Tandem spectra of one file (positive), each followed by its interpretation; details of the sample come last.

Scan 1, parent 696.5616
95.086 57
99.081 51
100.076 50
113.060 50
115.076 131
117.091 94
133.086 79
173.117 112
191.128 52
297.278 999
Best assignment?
Fragments with one fitting formula: 95.086 C7H11+. Formula candidates: C37H78NO10+ (100% of fragment height). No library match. tR 8.2 min.

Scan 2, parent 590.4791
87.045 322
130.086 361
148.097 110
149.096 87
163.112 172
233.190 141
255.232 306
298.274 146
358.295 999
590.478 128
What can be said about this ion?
Formula candidates: C36H64NO5+ (91% of fragment height). Assuming C36H64NO5+: fragment formulas: 358.295 C20H40NO4+, 298.274 C18H36NO2+, 255.232 C16H31O2+, 233.190 C16H25O+, 163.112 C11H15O+, 149.096 C10H13O+, 87.045 C4H7O2+. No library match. tR 8.3 min.

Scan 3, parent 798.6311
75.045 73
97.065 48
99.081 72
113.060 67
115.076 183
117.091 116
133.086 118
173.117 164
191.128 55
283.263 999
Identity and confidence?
Ion formula probably C42H88NO12+. This ion alone may not settle the call. (p = 0.87). tR 8.4 min.
Peak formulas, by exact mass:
75.045 = C3H7O2+
97.065 = C6H9O+
99.081 = C6H11O+
113.060 = C6H9O2+
115.076 = C6H11O2+
117.091 = C6H13O2+
173.117 = C9H17O3+
191.128 = C9H19O4+
283.263 = C18H35O2+

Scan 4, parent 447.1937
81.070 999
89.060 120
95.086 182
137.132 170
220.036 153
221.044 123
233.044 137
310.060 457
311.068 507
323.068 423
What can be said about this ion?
Fragments with one fitting formula: 137.132 C10H17+, 95.086 C7H11+, 89.060 C4H9O2+, 81.070 C6H9+. Formula candidates: C24H32O6P+ (100% of fragment height). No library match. tR 8.4 min.

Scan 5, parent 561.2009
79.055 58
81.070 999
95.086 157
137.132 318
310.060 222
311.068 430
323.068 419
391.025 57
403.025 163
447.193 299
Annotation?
Fragments with one fitting formula: 137.132 C10H17+, 95.086 C7H11+, 81.070 C6H9+, 79.055 C6H7+. Formula: undetermined. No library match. tR 8.4 min.

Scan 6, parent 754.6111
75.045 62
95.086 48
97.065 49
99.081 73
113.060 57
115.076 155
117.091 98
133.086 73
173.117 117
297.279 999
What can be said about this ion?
C40H84NO11+; most likely C40H80O11 as [M+NH4]+. No structure assigned. (p = 0.81). tR 8.4 min.
Peak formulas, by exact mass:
75.045 = C3H7O2+
95.086 = C7H11+
97.065 = C6H9O+
99.081 = C6H11O+
113.060 = C6H9O2+
115.076 = C6H11O2+
117.091 = C6H13O2+
173.117 = C9H17O3+
297.279 = C19H37O2+

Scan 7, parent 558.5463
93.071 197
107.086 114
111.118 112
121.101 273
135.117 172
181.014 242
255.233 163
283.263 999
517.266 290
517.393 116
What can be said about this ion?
Formula candidates: C34H72NO4+ (57% of fragment height). If right, neutral C34H68O4, [M+NH4]+. Assuming C34H72NO4+: fragments: 283.263 C18H35O2+, 255.233 C16H31O2+, 135.117 C10H15+, 121.101 C9H13+, 111.118 C8H15+, 107.086 C8H11+, 93.071 C7H9+. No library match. tR 8.6 min.

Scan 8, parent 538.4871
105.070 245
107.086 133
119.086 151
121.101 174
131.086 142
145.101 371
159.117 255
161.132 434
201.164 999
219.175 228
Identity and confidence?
Fragments with one fitting formula: 161.132 C12H17+, 159.117 C12H15+, 145.101 C11H13+, 131.086 C10H11+, 121.101 C9H13+, 119.086 C9H11+, 107.086 C8H11+, 105.070 C8H9+. Formula: undetermined. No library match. tR 8.6 min.

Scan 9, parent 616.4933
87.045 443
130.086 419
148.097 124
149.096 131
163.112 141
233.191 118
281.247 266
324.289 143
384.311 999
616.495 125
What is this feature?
Formula candidates: C38H66NO5+ (94% of fragment height). Assuming C38H66NO5+: fragment formulas: 384.311 C22H42NO4+, 324.289 C20H38NO2+, 281.247 C18H33O2+, 233.191 C16H25O+, 163.112 C11H15O+, 149.096 C10H13O+, 87.045 C4H7O2+. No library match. tR 8.7 min.

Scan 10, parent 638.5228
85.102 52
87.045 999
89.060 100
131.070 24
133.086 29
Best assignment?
Tentatively CCCCCCCCCCCCCCCCCCOCCOCCOCCOCCOCCOCCOCCOC(C)=O or a related isomer (C34H68O9, [M+NH4]+). Likely class: Carboxylic acids and derivatives. (p = 0.50). tR 8.8 min.
Peak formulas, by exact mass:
85.102 = C6H13+
87.045 = C4H7O2+
Chance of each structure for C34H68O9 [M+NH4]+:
CCCCCCCCCCCCCCCCCCOCCOCCOCCOCCOCCOCCOCCOC(C)=O: 50%
CCCCCCCCCCCCCCCCCCOCCOCCOCCOCCOCCOCCOCCC(=O)OC: 4%
not listed: 46%

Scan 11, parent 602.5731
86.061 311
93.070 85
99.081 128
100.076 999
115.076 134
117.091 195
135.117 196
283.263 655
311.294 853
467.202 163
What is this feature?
Formula candidates: C36H76NO5+ (79% of fragment height). Assuming C36H76NO5+: fragments: 311.294 C20H39O2+, 283.263 C18H35O2+, 135.117 C10H15+, 117.091 C6H13O2+, 115.076 C6H11O2+, 99.081 C6H11O+, 93.070 C7H9+. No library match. tR 8.8 min.

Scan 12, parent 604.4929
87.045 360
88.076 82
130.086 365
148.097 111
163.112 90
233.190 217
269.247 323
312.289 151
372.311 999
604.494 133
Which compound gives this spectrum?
Formula candidates: C37H66NO5+ (100% of fragment height). Assuming C37H66NO5+: peaks explained: 372.311 C21H42NO4+, 312.289 C19H38NO2+, 269.247 C17H33O2+, 233.190 C16H25O+, 163.112 C11H15O+, 87.045 C4H7O2+. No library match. tR 8.9 min.

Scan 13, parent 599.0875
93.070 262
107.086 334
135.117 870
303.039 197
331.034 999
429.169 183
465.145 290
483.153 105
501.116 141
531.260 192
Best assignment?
Fragments with one fitting formula: 135.117 C10H15+, 107.086 C8H11+, 93.070 C7H9+. Formula: undetermined. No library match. tR 8.9 min.

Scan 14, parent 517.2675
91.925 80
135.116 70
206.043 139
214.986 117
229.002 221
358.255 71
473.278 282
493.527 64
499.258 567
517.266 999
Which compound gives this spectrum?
C29H38N2NaO5+; most likely C29H38N2O5 as [M+Na]+. No structure assigned. This ion alone may not settle the call. (p = 0.82). tR 8.9 min.
Peak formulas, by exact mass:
135.116 = C10H15+
206.043 = C8H9NNaO4+
358.255 = C26H32N+
473.278 = C28H38N2NaO3+ (CO2 lost)
499.258 = C29H36N2NaO4+ (H2O lost)
517.266 = precursor

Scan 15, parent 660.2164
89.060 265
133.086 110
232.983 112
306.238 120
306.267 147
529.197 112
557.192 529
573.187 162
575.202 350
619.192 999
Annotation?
Fragments with one fitting formula: 89.060 C4H9O2+. Often a marker: 89.060 (polyethylene glycol unit); isomers are possible. Formula: undetermined. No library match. tR 9.0 min.

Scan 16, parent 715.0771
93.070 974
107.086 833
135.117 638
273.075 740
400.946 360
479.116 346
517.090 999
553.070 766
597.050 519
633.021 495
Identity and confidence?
Fragments with one fitting formula: 135.117 C10H15+, 107.086 C8H11+, 93.070 C7H9+. Formula: undetermined. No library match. tR 9.0 min.

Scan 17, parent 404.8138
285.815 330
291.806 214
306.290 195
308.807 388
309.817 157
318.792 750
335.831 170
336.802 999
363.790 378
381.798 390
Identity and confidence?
Reads as inorganic or metal-containing ion. (p = 0.80). tR 9.5 min.

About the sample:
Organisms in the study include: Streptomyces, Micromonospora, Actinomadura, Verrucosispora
MS platform: Q Exactive
Study design: Marine actinomycete strains isolated from sediments were cultured under identical conditions and their ethyl acetate crude extracts profiled by untargeted LC-MS/MS. The study compares metabolite profiles across strains and genera to assess the influence of taxonomy.
Method: Q Exactive, C18, positive mode
Strain: PTE-010
Time: 7 days
Material: bacterial culture crude extract
Medium: medium A1
Extract: ethyl acetate
Project: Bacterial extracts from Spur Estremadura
